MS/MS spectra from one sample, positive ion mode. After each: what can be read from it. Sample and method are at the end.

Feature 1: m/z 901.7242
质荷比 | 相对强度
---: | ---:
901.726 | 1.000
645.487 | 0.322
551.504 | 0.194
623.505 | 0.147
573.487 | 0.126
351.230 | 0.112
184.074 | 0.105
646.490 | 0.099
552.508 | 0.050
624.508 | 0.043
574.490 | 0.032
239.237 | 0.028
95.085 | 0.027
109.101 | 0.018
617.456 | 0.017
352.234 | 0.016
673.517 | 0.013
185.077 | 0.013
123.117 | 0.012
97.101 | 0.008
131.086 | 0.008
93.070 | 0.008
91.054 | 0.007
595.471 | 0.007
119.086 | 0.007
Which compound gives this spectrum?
Small ions: 109.101 C8H13+, 95.085 C7H11+. Elutes at 70.1 min.

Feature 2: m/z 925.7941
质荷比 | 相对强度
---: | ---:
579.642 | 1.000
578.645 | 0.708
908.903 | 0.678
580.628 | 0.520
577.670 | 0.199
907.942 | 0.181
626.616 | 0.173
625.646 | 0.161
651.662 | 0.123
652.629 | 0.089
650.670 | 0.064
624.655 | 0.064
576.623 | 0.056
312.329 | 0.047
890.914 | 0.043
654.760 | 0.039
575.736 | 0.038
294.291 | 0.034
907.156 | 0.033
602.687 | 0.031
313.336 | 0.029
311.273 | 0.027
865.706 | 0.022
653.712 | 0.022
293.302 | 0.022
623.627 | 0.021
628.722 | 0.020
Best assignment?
Tentative composition C58H105N2O6+. This ion alone may not settle the call. (p = 0.58). Elutes at 70.2 min.
Assigned peaks: m/z 651.662 C43H87O3+; m/z 625.646 C41H85O3+; m/z 579.642 C40H83O+

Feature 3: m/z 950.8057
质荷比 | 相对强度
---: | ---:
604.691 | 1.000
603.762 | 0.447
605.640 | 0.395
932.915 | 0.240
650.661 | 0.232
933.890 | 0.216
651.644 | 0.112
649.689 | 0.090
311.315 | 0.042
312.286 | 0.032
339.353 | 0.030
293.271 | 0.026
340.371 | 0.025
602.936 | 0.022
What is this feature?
Tentative composition C61H106NO6+. What was isolated is the M+2 isotope of that ion. (p = 0.74). Elutes at 70.2 min.

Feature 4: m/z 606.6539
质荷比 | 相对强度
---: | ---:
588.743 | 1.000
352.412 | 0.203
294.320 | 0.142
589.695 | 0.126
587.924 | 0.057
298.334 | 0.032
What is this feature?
Likely inorganic or metal-containing ion. A better scan would help confirm this. (p = 0.78). Elutes at 70.3 min.

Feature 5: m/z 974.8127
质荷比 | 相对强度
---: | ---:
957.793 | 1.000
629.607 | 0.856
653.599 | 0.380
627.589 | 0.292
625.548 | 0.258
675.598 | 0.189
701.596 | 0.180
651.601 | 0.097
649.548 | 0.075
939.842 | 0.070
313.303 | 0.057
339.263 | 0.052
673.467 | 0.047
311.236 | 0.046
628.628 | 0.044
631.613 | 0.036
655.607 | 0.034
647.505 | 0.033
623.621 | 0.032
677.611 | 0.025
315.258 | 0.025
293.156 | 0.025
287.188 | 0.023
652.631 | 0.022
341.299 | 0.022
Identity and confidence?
Likely formula C63H104O6 ([M+NH4]+, ion C63H108NO6+). Class: Glycerolipids. (p = 0.81). Elutes at 70.3 min.
Assigned peaks: m/z 957.793 C63H105O6+ loss of NH3; m/z 701.596 C44H79NO5+•; m/z 675.598 C46H77NO2+•; m/z 653.599 C48H77+; m/z 629.607 C39H81O5+; m/z 628.628 C39H82NO4+; m/z 311.236 C22H31O+

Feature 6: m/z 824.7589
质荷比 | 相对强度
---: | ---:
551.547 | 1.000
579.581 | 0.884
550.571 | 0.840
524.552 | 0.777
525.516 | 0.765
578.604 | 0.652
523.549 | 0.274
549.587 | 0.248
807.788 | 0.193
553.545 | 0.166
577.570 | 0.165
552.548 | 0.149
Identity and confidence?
Tentative composition C51H100NO6+. What was isolated is the M+2 isotope of that ion. Elutes at 70.4 min.

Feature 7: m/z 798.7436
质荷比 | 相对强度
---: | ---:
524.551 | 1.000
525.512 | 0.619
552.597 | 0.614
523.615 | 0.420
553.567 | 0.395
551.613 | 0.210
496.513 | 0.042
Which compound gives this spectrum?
Tentative composition C49H98NO6+. What was isolated is the M+2 isotope of that ion. (p = 0.55). Elutes at 70.4 min.

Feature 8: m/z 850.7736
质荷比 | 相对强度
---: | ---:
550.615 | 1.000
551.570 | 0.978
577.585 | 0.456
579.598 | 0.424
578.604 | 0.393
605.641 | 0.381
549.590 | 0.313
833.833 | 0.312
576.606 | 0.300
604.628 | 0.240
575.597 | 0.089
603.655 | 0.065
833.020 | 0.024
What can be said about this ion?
Tentative composition C53H102NO6+. What was isolated is the M+2 isotope of that ion. Elutes at 70.4 min.

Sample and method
Sample origin: Homo sapiens
Acquired on: LTQ Orbitrap Velos
Time: 0 hours
Treatment: mock infection
Method: lipidomics, positive mode
Material: Calu-3 2B4 cells
Study: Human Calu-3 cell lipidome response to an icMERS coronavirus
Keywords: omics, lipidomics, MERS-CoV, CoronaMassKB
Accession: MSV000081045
